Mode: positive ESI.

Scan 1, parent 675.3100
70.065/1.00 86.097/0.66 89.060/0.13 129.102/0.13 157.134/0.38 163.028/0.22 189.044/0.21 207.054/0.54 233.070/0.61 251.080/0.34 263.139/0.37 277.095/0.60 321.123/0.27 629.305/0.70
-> Losses from the precursor: CH2O2 to 629.305. By mass alone: 157.134 C8H17N2O+, 129.102 C6H13N2O+, 89.060 C4H9O2+, 86.097 C5H12N+, 70.065 C4H8N+. Often a marker: 86.097 (leucine or isoleucine immonium), 70.065 (proline immonium); isomers are possible. Eluted at 3.1 min.

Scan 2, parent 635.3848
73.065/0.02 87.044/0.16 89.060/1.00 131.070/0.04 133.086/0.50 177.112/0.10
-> Likely HO-PEG14-OH, OCCOCCOCCOCCOCCOCCOCCOCCOCCOCCOCCOCCOCCOCCO (C28H58O15, [M+H]+). Class: Organooxygen compounds. Eluted at 3.1 min.
Fragment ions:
- 87.044: C4H7O2+
- 89.060: C4H9O2+ (*CCOCCO)
- 131.070: C6H11O3+
- 133.086: C6H13O3+ (*CCOCCOCCO)
- 177.112: C8H17O4+ (*CCOCCOCCOCCO)
Possible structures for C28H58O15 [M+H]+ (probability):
- HO-PEG14-OH, OCCOCCOCCOCCOCCOCCOCCOCCOCCOCCOCCOCCOCCOCCO: 0.83
- something else: 0.17

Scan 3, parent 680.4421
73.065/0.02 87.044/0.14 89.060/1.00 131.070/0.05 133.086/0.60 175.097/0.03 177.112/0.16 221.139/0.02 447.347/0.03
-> Ion C30H66NO15+, likely [M+NH4]+ of C30H62O15; structure open. Class: Organooxygen compounds. Eluted at 3.1 min.
Fragment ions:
- 87.044: C4H7O2+
- 89.060: C4H9O2+
- 131.070: C6H11O3+
- 133.086: C6H13O3+
- 177.112: C8H17O4+
Possible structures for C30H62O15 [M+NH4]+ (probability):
- CCOCCOCCOCCOCCOCCOCCOCCOCCOCCOCCOCCOCCOCCOCCO: 0.43
- OCCOCCOCCOCCOCCOCCOCCCCOCCOCCOCCOCCOCCOCCOCCO: 0.17
- something else: 0.40

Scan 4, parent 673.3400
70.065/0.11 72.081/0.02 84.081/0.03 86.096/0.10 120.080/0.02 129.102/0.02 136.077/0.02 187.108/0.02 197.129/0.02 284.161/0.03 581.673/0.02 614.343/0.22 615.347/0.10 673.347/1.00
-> By mass alone: 129.102 C6H13N2O+, 120.080 C8H10N+, 86.096 C5H12N+, 84.081 C5H10N+, 72.081 C4H10N+, 70.065 C4H8N+. Often a marker: 86.096 (leucine or isoleucine immonium), 70.065 (proline immonium); isomers are possible. Eluted at 3.1 min.

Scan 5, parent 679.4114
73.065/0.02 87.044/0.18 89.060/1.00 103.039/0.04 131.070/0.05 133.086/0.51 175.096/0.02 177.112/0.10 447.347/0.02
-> Likely HO-PEG15-OH, OCCOCCOCCOCCOCCOCCOCCOCCOCCOCCOCCOCCOCCOCCOCCO (C30H62O16, [M+H]+). Class: Organooxygen compounds. Eluted at 3.2 min.
Fragment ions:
- 87.044: C4H7O2+
- 89.060: C4H9O2+ (*CCOCCO)
- 131.070: C6H11O3+
- 133.086: C6H13O3+ (*CCOCCOCCO)
- 177.112: C8H17O4+ (*CCOCCOCCOCCO)
Possible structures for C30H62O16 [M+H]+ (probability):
- HO-PEG15-OH, OCCOCCOCCOCCOCCOCCOCCOCCOCCOCCOCCOCCOCCOCCOCCO: 0.86
- something else: 0.14

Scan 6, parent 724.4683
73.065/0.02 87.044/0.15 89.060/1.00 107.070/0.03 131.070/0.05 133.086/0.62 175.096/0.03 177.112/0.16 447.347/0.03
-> Best ion formula, uncertain: C32H70NO16+. Eluted at 3.2 min.
Fragment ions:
- 87.044: C4H7O2+
- 89.060: C4H9O2+
- 131.070: C6H11O3+
- 133.086: C6H13O3+
- 177.112: C8H17O4+
Possible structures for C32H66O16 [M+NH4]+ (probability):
- OCCOCCOCCOCCOCCOCCOCCOCCCCOCCOCCOCCOCCOCCOCCOCCO (in silico): 0.11
- CCOCCOCCOCCOCCOCCOCCOCCOCCOCCOCCOCCOCCOCCOCCOCCO: 0.04
- something else: 0.85

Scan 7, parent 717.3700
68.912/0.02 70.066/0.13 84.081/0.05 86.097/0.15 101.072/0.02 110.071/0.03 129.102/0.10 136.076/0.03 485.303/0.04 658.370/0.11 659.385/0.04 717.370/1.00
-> By mass alone: 136.076 C8H10NO+, 110.071 C5H8N3+, 86.097 C5H12N+, 84.081 C5H10N+, 70.066 C4H8N+. Often a marker: 136.076 (tyrosine immonium), 110.071 (histidine immonium), 86.097 (leucine or isoleucine immonium); isomers are possible. Eluted at 3.2 min.

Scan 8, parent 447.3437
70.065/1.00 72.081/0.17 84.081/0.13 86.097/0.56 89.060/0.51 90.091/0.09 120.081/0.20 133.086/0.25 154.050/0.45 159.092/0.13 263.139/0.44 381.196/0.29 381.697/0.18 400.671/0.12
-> By mass alone: 159.092 C10H11N2+, 154.050 C7H8NO3+, 133.086 C6H13O3+, 120.081 C8H10N+, 90.091 C4H12NO+, 89.060 C4H9O2+, 86.097 C5H12N+, 84.081 C5H10N+, 72.081 C4H10N+, 70.065 C4H8N+. Often a marker: 133.086 (polyethylene glycol unit), 120.081 (phenylalanine immonium), 89.060 (polyethylene glycol unit); isomers are possible. Eluted at 3.2 min.

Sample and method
Organism or sample type: Homo sapiens
Mass spectrometer: Q Exactive
Study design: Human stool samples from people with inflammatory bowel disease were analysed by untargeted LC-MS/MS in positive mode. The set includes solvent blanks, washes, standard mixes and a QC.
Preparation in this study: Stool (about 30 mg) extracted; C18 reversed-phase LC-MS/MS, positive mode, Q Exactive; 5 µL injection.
Clinical group: inflammatory bowel disease
Method: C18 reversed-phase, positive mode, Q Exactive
Material: feces
Study: SEED - Hyperbaric
MassIVE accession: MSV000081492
